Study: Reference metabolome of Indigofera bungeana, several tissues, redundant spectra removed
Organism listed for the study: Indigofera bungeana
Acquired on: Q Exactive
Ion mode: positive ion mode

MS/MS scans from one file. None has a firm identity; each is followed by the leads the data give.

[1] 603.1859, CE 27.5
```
107.0496 12.9 <C7H7O+>
135.0441 18.5 <C8H7O2+>
147.0441 81.2 <C9H7O2+>
153.0547 47.6 <C8H9O3+>
163.0391 26.2 <C9H7O3+>
181.0493 9.7 <C9H9O4+>
267.0651 16.2 <C16H11O4+>
284.0676 11.3 <C16H12O5+•>
299.0913 100.0 <C17H15O5+>
315.0864 33.3 <C17H15O6+>
```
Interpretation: Ion formula probably C33H31O11+. Confidence 0.76.

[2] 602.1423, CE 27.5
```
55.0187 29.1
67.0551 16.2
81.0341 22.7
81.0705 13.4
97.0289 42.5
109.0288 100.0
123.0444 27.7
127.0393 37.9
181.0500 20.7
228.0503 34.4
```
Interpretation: By mass alone: 127.0393 C6H7O3+, 123.0444 C7H7O2+, 109.0288 C6H5O2+, 97.0289 C5H5O2+. Candidate ion formulas, none certain: C33H25NNaO9+ (72% of fragment height).

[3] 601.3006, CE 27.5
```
81.0706 13.3 <C6H9+>
93.0706 9.9 <C7H9+>
95.0861 10.1 <C7H11+>
105.0702 12.2 <C8H9+>
107.0857 12.9 <C8H11+>
119.0857 10.1 <C9H11+>
145.1010 11.1 <C11H13+>
153.0183 100.0 <C7H5O4+>
183.0292 13.1 <C8H7O5+>
269.2257 13.1 <C20H29+>
```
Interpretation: Ion formula probably C33H45O10+. Confidence 0.89.

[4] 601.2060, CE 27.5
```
107.0496 8.9 <C7H7O+>
137.0598 11.9 <C8H9O2+>
147.0441 56.4 <C9H7O2+>
153.0547 15.2 <C8H9O3+>
161.0600 16.2 <C10H9O2+>
167.0704 18.5 <C9H11O3+>
241.0499 13.3 <C14H9O4+>
269.0446 30.8 <C15H9O5+>
299.0914 100.0 <C17H15O5+>
467.1707 49.1 <C26H27O8+ (loss of C8H6O2)>
```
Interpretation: Ion formula probably C34H33O10+. Confidence 0.57.

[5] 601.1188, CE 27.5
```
71.0500 35.3 <C4H7O+>
85.0290 34.1 <C4H5O2+>
129.0549 6.5 <C6H9O3+>
143.0345 7.6 <C6H7O4+>
151.0389 6.9 <C8H7O3+>
153.0183 100.0 <C7H5O4+>
287.0554 9.0 <C15H11O6+>
303.0502 75.3 <C15H11O7+>
455.0610 77.5 <C22H15O11+ (loss of C6H10O4)>
497.0703 5.7 <C24H17O12+ (loss of C4H8O3)>
```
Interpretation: C28H25O15+; most likely C28H24O15 as [M+H]+. No structure assigned. Likely class: Flavonoids. Confidence 0.97.
Structure candidates for C28H24O15 [M+H]+, most likely first: CC1OC(Oc2c(-c3ccc(O)c(O)c3)oc3cc(O)cc(OC(=O)c4cc(O)c(O)c(O)c4)c3c2=O)C(O)C(O)C1O 14%; CC1OC(Oc2c(-c3ccc(O)c(O)c3)oc3cc(OC(=O)c4cc(O)c(O)c(O)c4)cc(O)c3c2=O)C(O)C(O)C1O (in silico) 5%; none of these 81%

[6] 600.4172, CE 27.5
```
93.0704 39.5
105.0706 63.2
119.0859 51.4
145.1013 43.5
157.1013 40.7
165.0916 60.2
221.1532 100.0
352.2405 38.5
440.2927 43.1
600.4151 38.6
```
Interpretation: By mass alone: 157.1013 C12H13+, 145.1013 C11H13+, 119.0859 C9H11+, 93.0704 C7H9+. Candidate ion formulas, none certain: C36H59NO4P+ (96% of fragment height).

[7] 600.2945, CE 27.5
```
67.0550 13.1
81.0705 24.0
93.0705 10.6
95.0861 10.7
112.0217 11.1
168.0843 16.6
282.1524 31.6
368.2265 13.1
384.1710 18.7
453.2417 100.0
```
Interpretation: Candidate ion formulas, none certain: C28H46N3O9S+ (68% of fragment height).

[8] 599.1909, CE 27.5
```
91.0549 10.0 <C7H7+>
123.0443 18.2 <C7H7O2+>
147.0441 98.0 <C9H7O2+>
153.0547 9.3 <C8H9O3+>
167.0701 13.7 <C9H11O3+>
299.0914 75.9 <C17H15O5+>
313.1073 31.2 <C18H17O5+>
445.1250 13.1
465.1545 100.0 <C26H25O8+ (loss of C8H6O2)>
599.1878 15.5 <C34H31O10+ precursor>
```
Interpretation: C34H31O10+; most likely C34H30O10 as [M+H]+. No structure assigned. Confidence 0.78.

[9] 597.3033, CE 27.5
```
55.0551 17.0 <C4H7+>
67.0551 30.5 <C5H7+>
69.0707 18.5 <C5H9+>
79.0550 11.4 <C6H7+>
81.0342 12.2 <C5H5O+>
81.0706 33.6 <C6H9+>
95.0860 29.1 <C7H11+>
98.9846 38.6 <H4O4P+>
301.2018 13.5 <C16H29O5+>
337.2737 100.0 <C21H37O3+>
```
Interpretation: A weak lead: LPI 18:2, C27H49O12P, [M+H]+. Confidence 0.59.

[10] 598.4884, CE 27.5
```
57.0706 35.4 <C4H9+>
71.0863 41.1 <C5H11+>
85.1019 23.7 <C6H13+>
89.0604 100.0
93.0205 10.9
133.0860 74.6
229.7471 15.8
306.7547 12.4
436.6550 12.4
477.2024 13.5
```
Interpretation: Tentatively CCCCCCCCCCCCCCCOCCOCCOCCOCCOCCOCCOCCOCCO or a related isomer (C31H64O9, [M+NH4]+). Likely class: Organooxygen compounds. Confidence 0.61.
Structure candidates for C31H64O9 [M+NH4]+, most likely first: CCCCCCCCCCCCCCCOCCOCCOCCOCCOCCOCCOCCOCCO 61%; none of these 39%

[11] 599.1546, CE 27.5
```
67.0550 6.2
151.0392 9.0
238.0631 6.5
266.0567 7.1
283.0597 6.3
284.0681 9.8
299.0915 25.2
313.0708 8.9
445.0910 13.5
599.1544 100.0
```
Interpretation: Candidate ion formulas, none certain: C33H27O11+ (87% of fragment height). Top candidate: [M+H]+ of C33H26O11. If C33H27O11+: fragment formulas: 445.0910 C25H17O8+, 313.0708 C17H13O6+, 299.0915 C17H15O5+, 283.0597 C16H11O5+, 151.0392 C8H7O3+, 67.0550 C5H7+.

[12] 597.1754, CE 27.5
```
91.0549 2.4 <C7H7+>
167.0708 2.2 <C9H11O3+>
299.0919 4.2 <C17H15O5+>
311.0926 2.9 <C18H15O5+>
427.0813 3.1 <C25H15O7+ (loss of C9H14O3)>
428.0903 3.7 <C25H16O7+•>
443.1136 8.7 <C26H19O7+ (loss of C8H10O3)>
567.1277 3.6 <C32H23O10+ (loss of C2H6)>
582.1520 2.6 <C33H26O10+•>
597.1764 100.0 <C34H29O10+ precursor>
```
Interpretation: C34H29O10+; most likely C34H28O10 as [M+H]+. No structure assigned. Likely class: Diarylheptanoids. Confidence 0.75.

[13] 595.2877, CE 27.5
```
67.0551 38.8 <C5H7+>
79.0549 19.6 <C6H7+>
81.0340 17.1 <C5H5O+>
81.0705 37.5 <C6H9+>
93.0703 19.4 <C7H9+>
95.0859 29.2 <C7H11+>
98.9846 34.1 <H4O4P+>
107.0860 13.5 <C8H11+>
109.1015 13.2 <C8H13+>
335.2580 100.0 <C21H35O3+>
```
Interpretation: Probably LPI 18:3, C27H47O12P, as [M+H]+. Confidence 0.70.

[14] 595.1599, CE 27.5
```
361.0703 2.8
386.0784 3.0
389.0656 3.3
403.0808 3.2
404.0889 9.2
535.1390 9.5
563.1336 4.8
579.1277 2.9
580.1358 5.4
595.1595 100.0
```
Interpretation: Losses from the precursor: CH4O to 563.1336, C2H4O2 to 535.1390. Candidate ion formulas, none certain: C34H27O10+ (96% of fragment height). Top candidate: [M+H]+ of C34H26O10. If C34H27O10+: fragment formulas: 579.1277 C33H23O10+, 563.1336 C33H23O9+, 535.1390 C32H23O8+, 403.0808 C23H15O7+, 389.0656 C22H13O7+, 361.0703 C21H13O6+.

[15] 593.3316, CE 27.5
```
85.0291 32.9 <C4H5O2+>
95.0861 34.4 <C7H11+>
119.0859 22.5 <C9H11+>
123.1170 32.7 <C9H15+>
147.1168 26.2 <C11H15+>
189.1274 41.4 <C13H17O+>
207.1379 67.5 <C13H19O2+>
303.0499 100.0 <C15H11O7+>
333.1695 21.1 <C19H25O5+>
351.1807 31.5 <C19H27O6+>
```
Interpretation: Ion formula probably C32H49O10+. Confidence 0.81.

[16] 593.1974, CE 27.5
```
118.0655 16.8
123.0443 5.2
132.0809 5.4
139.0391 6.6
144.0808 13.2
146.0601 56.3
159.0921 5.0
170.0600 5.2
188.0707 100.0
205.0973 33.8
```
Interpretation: By mass alone: 144.0808 C10H10N+, 139.0391 C7H7O3+, 132.0809 C9H10N+, 123.0443 C7H7O2+, 118.0655 C8H8N+. Candidate ion formulas, none certain: C27H33N2O13+ (87% of fragment height).

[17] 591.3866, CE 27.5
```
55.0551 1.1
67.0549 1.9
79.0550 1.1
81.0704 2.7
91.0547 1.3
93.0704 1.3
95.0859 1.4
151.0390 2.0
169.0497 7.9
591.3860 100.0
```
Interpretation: By mass alone: 169.0497 C8H9O4+, 95.0859 C7H11+, 93.0704 C7H9+, 91.0547 C7H7+, 81.0704 C6H9+.

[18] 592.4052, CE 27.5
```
93.0702 17.3 <C7H9+>
94.0657 16.9 <C6H8N+>
95.0860 18.6 <C7H11+>
111.0809 15.8 <C7H11O+>
122.0965 32.8 <C8H12N+>
123.0807 21.8 <C8H11O+>
128.1071 28.3 <C7H14NO+>
140.1070 100.0 <C8H14NO+>
394.3299 15.1
412.3419 47.6 <C24H46NO4+ (loss of C6H12O6)>
```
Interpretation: Probably HexCer 24:1;O4, C30H57NO10, as [M+H]+. Confidence 0.75.

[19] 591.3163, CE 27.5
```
67.0552 24.9 <C5H7+>
79.0549 21.7 <C6H7+>
81.0341 13.2 <C5H5O+>
81.0705 22.7 <C6H9+>
93.0704 16.3 <C7H9+>
95.0861 22.3 <C7H11+>
107.0860 13.5 <C8H11+>
151.0389 23.7 <C8H7O3+>
169.0497 100.0 <C8H9O4+>
313.2731 14.4 <C19H37O3+>
```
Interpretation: Ion formula probably C32H47O10+. Confidence 0.63.

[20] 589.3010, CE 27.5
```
79.0550 9.4 <C6H7+>
81.0706 11.3 <C6H9+>
91.0550 10.3 <C7H7+>
93.0705 11.6 <C7H9+>
105.0702 11.0 <C8H9+>
119.0856 9.8 <C9H11+>
127.0393 10.0 <C6H7O3+>
151.0390 23.8 <C8H7O3+>
169.0497 100.0 <C8H9O4+>
385.2371 10.2 <C24H33O4+>
```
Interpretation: Ion formula probably C32H45O10+. Confidence 0.59.

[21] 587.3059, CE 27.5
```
67.0550 47.3 <C5H7+>
69.0707 70.8 <C5H9+>
81.0705 85.7 <C6H9+>
93.0705 48.9 <C7H9+>
95.0861 61.9 <C7H11+>
105.0702 35.4 <C8H9+>
107.0859 65.6 <C8H11+>
109.1015 100.0 <C8H13+>
121.1013 32.5 <C9H13+>
127.0392 33.3 <C6H7O3+>
```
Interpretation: Ion formula probably C29H47O12+. Confidence 0.76.

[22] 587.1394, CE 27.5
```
81.0341 8.5 <C5H5O+>
97.0287 8.8 <C5H5O2+>
127.0391 6.0 <C6H7O3+>
143.0340 6.1 <C6H7O4+>
147.0440 7.5 <C9H7O2+>
153.0182 100.0 <C7H5O4+>
171.0287 26.6 <C7H7O5+>
195.0287 10.6 <C9H7O5+>
273.0753 22.3 <C15H13O5+>
297.0587 5.7
```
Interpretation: Tentatively Prunin 6''-O-gallate, O=C(OCC1OC(Oc2cc(O)c3c(c2)OC(c2ccc(O)cc2)CC3=O)C(O)C(O)C1O)c1cc(O)c(O)c(O)c1 or a related isomer (C28H26O14, [M+H]+). Likely class: Flavonoids. Confidence 0.52.
Structure candidates for C28H26O14 [M+H]+, most likely first: Prunin 6''-O-gallate, O=C(OCC1OC(Oc2cc(O)c3c(c2)OC(c2ccc(O)cc2)CC3=O)C(O)C(O)C1O)c1cc(O)c(O)c(O)c1 35%; O=C(OC1C(O)C(CO)OC(Oc2cc(O)c3c(c2)OC(c2ccc(O)cc2)CC3=O)C1O)c1cc(O)c(O)c(O)c1 3%; none of these 62%

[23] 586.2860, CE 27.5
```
55.0551 11.6 <C4H7+>
83.0499 20.7 <C5H7O+>
105.0703 20.5 <C8H9+>
119.0858 19.6 <C9H11+>
127.0390 12.8 <C6H7O3+>
133.1013 11.7 <C10H13+>
143.0703 29.0 <C7H11O3+>
147.1169 26.3 <C11H15+>
303.1955 100.0 <C19H27O3+>
321.2061 50.2 <C19H29O4+>
```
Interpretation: Ion formula probably C28H44NO12+. Confidence 0.74.

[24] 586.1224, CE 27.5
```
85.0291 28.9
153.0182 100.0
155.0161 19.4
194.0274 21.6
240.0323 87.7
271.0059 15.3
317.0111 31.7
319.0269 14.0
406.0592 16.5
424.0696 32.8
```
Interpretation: Losses from the precursor: C6H10O5 to 424.0696, C6H12O6 to 406.0592. Candidate ion formulas, none certain: C24H28NO14S+ (83% of fragment height).

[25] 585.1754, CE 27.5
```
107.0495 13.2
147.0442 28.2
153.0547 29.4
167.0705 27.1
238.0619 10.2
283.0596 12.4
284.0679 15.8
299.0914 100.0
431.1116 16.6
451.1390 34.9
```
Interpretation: Candidate ion formulas, none certain: C33H29O10+ (93% of fragment height). Top candidate: [M+H]+ of C33H28O10. If C33H29O10+: fragment formulas: 451.1390 C25H23O8+, 431.1116 C25H19O7+, 299.0914 C17H15O5+, 283.0596 C16H11O5+, 167.0705 C9H11O3+, 153.0547 C8H9O3+, 147.0442 C9H7O2+, 107.0495 C7H7O+.

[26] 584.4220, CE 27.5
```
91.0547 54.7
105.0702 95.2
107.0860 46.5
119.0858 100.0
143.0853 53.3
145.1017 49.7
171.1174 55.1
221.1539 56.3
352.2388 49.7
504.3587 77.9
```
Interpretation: By mass alone: 171.1174 C13H15+, 145.1017 C11H13+, 143.0853 C11H11+, 119.0858 C9H11+, 107.0860 C8H11+, 105.0702 C8H9+, 91.0547 C7H7+.

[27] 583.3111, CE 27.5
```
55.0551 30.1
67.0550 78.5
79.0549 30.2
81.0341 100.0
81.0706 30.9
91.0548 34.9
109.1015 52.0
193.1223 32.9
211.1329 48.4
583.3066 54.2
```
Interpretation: By mass alone: 109.1015 C8H13+, 91.0548 C7H7+.

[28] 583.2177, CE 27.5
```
65.0394 24.3 <C5H5+>
110.0366 20.5 <C6H6O2+•>
111.0444 35.8 <C6H7O2+>
121.0287 15.8 <C7H5O2+>
125.0600 25.0 <C7H9O2+>
151.0390 36.3 <C8H7O3+>
153.0547 100.0 <C8H9O3+>
325.1070 51.9 <C19H17O5+>
339.1225 22.7 <C20H19O5+>
357.1333 49.0 <C20H21O6+>
```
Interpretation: Ion formula probably C31H35O11+. Confidence 0.81.

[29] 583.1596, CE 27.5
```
67.0550 4.1 <C5H7+>
225.0546 2.6 <C14H9O3+>
343.0599 2.5 <C21H11O5+>
362.0780 2.8 <C21H14O6+•>
375.0850 3.1
376.0945 2.8 <C22H16O6+•>
525.1180 5.8 <C30H21O9+ (loss of C3H6O)>
553.1141 4.9 <C31H21O10+ (loss of C2H6)>
568.1364 2.6 <C32H24O10+•>
583.1600 100.0 <C33H27O10+ precursor>
```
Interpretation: Ion formula probably C33H27O10+. Confidence 0.83.
Structure candidates for C33H26O10 [M+H]+, most likely first: Santalin A, COc1cc(O)ccc1-c1c(Cc2ccc(O)c(O)c2)c2oc3cc(O)c(O)cc3cc2c2c(OC)c(=O)c(OC)cc12 7%; COc1cc(O)ccc1Cc1c(-c2ccc(O)c(O)c2)c2cc(OC)c(=O)c(OC)c2c2cc3cc(O)c(O)cc3oc12 4%; none of these 89%

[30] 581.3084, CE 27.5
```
55.0551 18.3 <C4H7+>
67.0551 23.4 <C5H7+>
69.0707 23.6 <C5H9+>
81.0706 22.0 <C6H9+>
83.0862 16.7 <C6H11+>
95.0860 24.6 <C7H11+>
98.9847 99.0 <H4O4P+>
155.0104 100.0 <C3H8O5P+>
265.2525 15.6 <C18H33O+>
339.2895 74.3 <C21H39O3+>
```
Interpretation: A weak lead: LPI 18:1, C27H51O12P, [M+H-H2O]+. Confidence 0.53.
